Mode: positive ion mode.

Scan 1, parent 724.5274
strong (>30%): 361.274 [C23H37O3+]
medium (5-30%): 364.262 [C18H39NO4P+] 362.277 279.269 [C19H35O+] 203.180 [C15H23+] 266.285 [C18H36N+] 583.512 107.087 121.102 81.070 [C6H9+] 181.082 280.276 135.116 [C10H15+] 365.265 149.131 133.103 109.101 [C8H13+] 119.086 [C9H11+] 105.072 131.084 157.100
weak (<5%): 79.056
Result: A weak lead: PE O-36:5, C41H74NO7P, [M+H]+. Observed at 574 s.

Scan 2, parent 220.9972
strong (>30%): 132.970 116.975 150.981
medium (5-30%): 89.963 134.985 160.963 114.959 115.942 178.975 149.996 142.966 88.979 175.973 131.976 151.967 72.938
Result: Reads as inorganic or metal-containing ion. Observed at 736 s.

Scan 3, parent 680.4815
strong (>30%): 495.267 [C30H40O4P+] 551.328 [C34H48O4P+] 607.392 [C38H56O4P+ (loss of C4H11N)] 663.454 [C42H64O4P+ (loss of NH3)] 552.332 496.269
medium (5-30%): 608.398 664.458 439.206 609.399 665.459 497.269 440.208
weak (<5%): 553.336 123.044 383.147 677.470 251.125 441.206 123.082
Result: [M+NH4]+ of C42H63O4P, probably Tris(2,4-di-tert-butylphenyl)phosphate, CC(C)(C)c1ccc(OP(=O)(Oc2ccc(C(C)(C)C)cc2C(C)(C)C)Oc2ccc(C(C)(C)C)cc2C(C)(C)C)c(C(C)(C)C)c1. Class: Organic phosphoric acids and derivatives. Observed at 656 s.
Possible structures for C42H63O4P [M+NH4]+ (probability): Tris(2,4-di-tert-butylphenyl)phosphate, CC(C)(C)c1ccc(OP(=O)(Oc2ccc(C(C)(C)C)cc2C(C)(C)C)Oc2ccc(C(C)(C)C)cc2C(C)(C)C)c(C(C)(C)C)c1, p=80%; something else, p=20%

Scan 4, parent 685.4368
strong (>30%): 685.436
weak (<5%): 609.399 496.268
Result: Ion formula probably C42H63NaO4P+. Another ion of the same compound would help confirm this. Observed at 656 s.

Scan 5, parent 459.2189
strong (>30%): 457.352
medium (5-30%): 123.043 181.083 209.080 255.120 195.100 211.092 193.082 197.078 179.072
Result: Likely magnesium adduct ion: MgC16H38N3O8Cl+. This scan alone may not settle the call. Observed at 672 s.

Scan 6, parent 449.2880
strong (>30%): 449.286 [C24H42NaO6+ (precursor)]
medium (5-30%): 123.041 [C5H8NaO2+] 447.200 265.106 447.270 111.044 [C6H7O2+]
weak (<5%): 265.142 [C13H22NaO4+] 391.210 [C20H32NaO6+ (loss of C4H10)] 113.060 [C6H9O2+]
Result: Ion formula probably C24H42NaO6+. Observed at 588 s.

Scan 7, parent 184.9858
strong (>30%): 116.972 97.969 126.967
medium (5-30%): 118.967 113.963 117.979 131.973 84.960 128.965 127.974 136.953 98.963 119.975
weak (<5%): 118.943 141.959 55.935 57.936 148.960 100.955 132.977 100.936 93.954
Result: Reads as inorganic or metal-containing ion. Observed at 733 s.

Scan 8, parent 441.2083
strong (>30%): 123.040 237.109 [C11H18NaO4+] 439.230 179.067 [C8H12NaO3+] 439.189 133.087 [C6H13O3+] 209.081 [C11H13O4+] 181.084 [C8H14NaO3+] 89.058 193.086 [C11H13O3+] 251.128 [C14H19O4+] 267.119 255.121 [C11H20NaO5+]
medium (5-30%): 177.088 [C9H14NaO2+] 197.080 [C10H13O4+] 441.207 [C20H34NaO9+ (precursor)] 239.152
Result: Ion C20H34NaO9+, likely [M+Na]+ of C20H34O9; structure open. This scan alone may not settle the call. Observed at 692 s.

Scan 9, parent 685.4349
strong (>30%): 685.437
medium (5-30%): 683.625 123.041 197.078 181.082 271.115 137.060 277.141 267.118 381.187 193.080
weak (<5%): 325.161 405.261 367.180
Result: Reads as siloxane background ion. This scan alone may not settle the call. Observed at 678 s.

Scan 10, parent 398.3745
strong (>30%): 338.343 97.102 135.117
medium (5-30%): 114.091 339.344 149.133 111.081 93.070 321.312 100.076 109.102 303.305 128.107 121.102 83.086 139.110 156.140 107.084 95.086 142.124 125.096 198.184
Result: Ranked ion formulas (unconfirmed): C23H48N3O2+ (score 0.27, explains 74%). By mass alone: 149.133 C11H17+, 135.117 C10H15+, 128.107 C7H14NO+, 125.096 C8H13O+, 114.091 C6H12NO+, 111.081 C7H11O+, 109.102 C8H13+, 100.076 C5H10NO+, 97.102 C7H13+, 95.086 C7H11+, 93.070 C7H9+, 83.086 C6H11+. Observed at 550 s.

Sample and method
Organism: Homo sapiens
MS platform: maXis
This injection: material: urine; treatment: storage in freezer for 1 month
Study: Urine Storage Study 5.16.22
MassIVE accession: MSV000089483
